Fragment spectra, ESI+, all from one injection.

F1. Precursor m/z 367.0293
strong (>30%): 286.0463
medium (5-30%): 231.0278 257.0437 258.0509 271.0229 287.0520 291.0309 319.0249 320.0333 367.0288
Formula candidates: C16H15O6S2+ (score 0.61, explains 74%). If right, neutral C16H14O6S2, [M+H]+. If C16H15O6S2+: assigned ions: 291.0309 C14H11O5S+, 231.0278 C12H7O5+. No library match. tR 339 s.

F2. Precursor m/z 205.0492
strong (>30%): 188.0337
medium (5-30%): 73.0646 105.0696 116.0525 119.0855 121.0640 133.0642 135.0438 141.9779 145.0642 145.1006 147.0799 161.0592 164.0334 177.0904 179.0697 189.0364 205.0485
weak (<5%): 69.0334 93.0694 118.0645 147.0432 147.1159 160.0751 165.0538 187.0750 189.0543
Likely calcium adduct ion: CaC5H13N2O4+. tR 346 s.

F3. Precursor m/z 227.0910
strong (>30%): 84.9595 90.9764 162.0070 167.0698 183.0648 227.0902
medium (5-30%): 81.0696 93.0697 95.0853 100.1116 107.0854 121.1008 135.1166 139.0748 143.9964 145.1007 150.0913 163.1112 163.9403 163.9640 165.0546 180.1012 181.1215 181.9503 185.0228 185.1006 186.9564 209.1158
Best ion formula, uncertain: C11H15O5+. tR 366 s.

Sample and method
MS platform: Q Exactive
Sample: method: C18 reverse phase, positive ESI, Q Exactive; material: fungal culture extract; time: 3 weeks; run type: medium control; extract: ethyl acetate
Data set: Chemical and Genetic Fungal Diversity
MassIVE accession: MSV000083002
